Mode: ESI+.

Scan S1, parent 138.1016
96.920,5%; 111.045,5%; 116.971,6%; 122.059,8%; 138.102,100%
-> Tentative composition C7H12N3+. A better scan would help confirm this. Eluted at 13.6 min.

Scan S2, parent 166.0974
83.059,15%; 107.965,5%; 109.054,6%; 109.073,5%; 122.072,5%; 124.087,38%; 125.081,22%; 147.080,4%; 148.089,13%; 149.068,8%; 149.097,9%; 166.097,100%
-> Ion formula C8H12N3O+; adduct and structure open. A better scan would help confirm this. Eluted at 13.8 min.

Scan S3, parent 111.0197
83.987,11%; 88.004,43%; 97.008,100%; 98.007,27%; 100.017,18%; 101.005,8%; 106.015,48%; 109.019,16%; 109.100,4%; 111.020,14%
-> Tentative composition C2H8O3P+. A better scan would help confirm this. Eluted at 13.8 min.

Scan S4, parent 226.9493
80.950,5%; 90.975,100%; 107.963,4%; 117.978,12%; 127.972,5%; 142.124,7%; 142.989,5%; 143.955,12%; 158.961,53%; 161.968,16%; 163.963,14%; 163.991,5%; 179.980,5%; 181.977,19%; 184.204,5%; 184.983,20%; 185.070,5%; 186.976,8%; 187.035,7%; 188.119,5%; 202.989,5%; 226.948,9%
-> Reads as inorganic or metal-containing ion. A better scan would help confirm this. Eluted at 13.8 min.

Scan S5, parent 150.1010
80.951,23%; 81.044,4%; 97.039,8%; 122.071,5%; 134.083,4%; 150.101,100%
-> Tentative composition C8H12N3+. A better scan would help confirm this. Eluted at 13.7 min.

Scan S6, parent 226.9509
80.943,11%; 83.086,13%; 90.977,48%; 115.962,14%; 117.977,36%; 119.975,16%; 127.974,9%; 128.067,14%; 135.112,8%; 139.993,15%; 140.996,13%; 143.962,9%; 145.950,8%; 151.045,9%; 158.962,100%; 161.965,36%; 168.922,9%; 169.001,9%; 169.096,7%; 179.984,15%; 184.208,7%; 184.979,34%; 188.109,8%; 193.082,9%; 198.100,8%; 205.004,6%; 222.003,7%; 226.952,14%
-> Reads as inorganic or metal-containing ion. A better scan would help confirm this. Eluted at 13.6 min.

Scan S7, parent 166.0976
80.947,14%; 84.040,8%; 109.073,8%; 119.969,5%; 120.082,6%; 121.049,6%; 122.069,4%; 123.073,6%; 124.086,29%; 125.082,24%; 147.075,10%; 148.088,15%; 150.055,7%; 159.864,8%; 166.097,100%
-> Ion formula C8H12N3O+; adduct and structure open. A better scan would help confirm this. Eluted at 13.8 min.

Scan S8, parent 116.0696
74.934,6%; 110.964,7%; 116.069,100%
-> Ion formula C5H10NO2+; adduct and structure open. A better scan would help confirm this. Eluted at 13.7 min.

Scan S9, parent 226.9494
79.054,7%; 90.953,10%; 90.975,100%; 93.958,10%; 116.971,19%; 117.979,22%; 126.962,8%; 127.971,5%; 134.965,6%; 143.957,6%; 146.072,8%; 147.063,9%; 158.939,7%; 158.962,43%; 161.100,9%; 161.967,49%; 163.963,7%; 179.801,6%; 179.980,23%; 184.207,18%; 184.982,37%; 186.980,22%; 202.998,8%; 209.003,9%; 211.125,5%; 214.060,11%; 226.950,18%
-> Reads as inorganic or metal-containing ion. Eluted at 13.8 min.

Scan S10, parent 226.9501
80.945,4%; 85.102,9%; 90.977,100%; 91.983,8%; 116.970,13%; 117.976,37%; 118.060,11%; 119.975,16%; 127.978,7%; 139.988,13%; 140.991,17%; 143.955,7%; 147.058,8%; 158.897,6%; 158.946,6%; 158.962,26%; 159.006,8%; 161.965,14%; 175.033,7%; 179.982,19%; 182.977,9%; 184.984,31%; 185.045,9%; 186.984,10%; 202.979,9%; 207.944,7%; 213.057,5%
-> Reads as inorganic or metal-containing ion. Eluted at 13.8 min.

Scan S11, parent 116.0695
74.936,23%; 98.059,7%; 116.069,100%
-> Ion formula C5H10NO2+; adduct and structure open. A better scan would help confirm this. Eluted at 13.7 min.

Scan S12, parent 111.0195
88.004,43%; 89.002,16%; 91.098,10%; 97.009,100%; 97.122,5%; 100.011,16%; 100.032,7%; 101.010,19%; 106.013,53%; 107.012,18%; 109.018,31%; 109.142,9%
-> Tentative composition C2H8O3P+. A better scan would help confirm this. Much of the strong signal is not assigned to this ion. Eluted at 13.7 min.

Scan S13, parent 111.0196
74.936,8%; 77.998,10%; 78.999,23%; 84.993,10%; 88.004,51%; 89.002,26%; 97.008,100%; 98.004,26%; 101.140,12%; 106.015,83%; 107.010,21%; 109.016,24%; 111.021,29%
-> Tentative composition C2H8O3P+. A better scan would help confirm this. Much of the strong signal is not assigned to this ion. Eluted at 13.6 min.

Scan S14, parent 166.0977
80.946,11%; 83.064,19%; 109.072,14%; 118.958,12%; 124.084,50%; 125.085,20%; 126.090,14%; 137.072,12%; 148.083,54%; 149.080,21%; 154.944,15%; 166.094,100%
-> Tentative composition C8H12N3O+. A better scan would help confirm this. Eluted at 13.8 min.

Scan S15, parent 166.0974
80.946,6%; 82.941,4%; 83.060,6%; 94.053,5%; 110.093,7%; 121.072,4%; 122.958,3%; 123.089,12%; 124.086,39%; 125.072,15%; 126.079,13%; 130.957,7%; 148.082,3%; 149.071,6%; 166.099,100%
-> Mass differences fit C2H2O to 124.086. Fragments with one fitting formula: 83.060 C4H7N2+. No formula scored well. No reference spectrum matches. Eluted at 13.8 min.

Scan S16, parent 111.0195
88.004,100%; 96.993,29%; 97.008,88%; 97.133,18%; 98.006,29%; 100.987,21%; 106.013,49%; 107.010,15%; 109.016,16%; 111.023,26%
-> Tentative composition C2H8O3P+. A better scan would help confirm this. Eluted at 13.8 min.

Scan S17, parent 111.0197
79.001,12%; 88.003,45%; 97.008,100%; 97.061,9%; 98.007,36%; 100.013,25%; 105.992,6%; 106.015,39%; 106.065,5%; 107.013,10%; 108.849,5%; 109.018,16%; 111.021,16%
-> Tentative composition C2H8O3P+. A better scan would help confirm this. Much of the strong signal is not assigned to this ion. Eluted at 13.6 min.

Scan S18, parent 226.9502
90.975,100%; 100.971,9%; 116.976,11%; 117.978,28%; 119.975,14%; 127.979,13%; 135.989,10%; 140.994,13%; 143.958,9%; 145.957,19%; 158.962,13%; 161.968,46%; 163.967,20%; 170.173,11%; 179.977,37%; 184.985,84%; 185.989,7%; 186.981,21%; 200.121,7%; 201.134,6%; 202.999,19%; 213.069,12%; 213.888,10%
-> Reads as inorganic or metal-containing ion. Eluted at 13.6 min.

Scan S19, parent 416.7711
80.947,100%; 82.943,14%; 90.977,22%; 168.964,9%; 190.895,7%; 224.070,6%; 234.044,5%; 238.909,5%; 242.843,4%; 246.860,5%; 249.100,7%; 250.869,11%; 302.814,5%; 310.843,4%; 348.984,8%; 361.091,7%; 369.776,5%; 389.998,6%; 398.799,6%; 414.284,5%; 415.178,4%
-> Reads as inorganic or metal-containing ion. Eluted at 13.7 min.

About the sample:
Species: Citrus sinensis
Mass spectrometer: maXis 4G
Preparation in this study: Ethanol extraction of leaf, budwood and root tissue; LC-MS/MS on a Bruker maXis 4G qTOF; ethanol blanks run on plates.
Run details: health: Survivor; material: Leaf; setting: orchard grove; extract: ethanol; disease rating: 2.5; genotype: rootstock Sour Orange; strain: Parson Brown scion
Study: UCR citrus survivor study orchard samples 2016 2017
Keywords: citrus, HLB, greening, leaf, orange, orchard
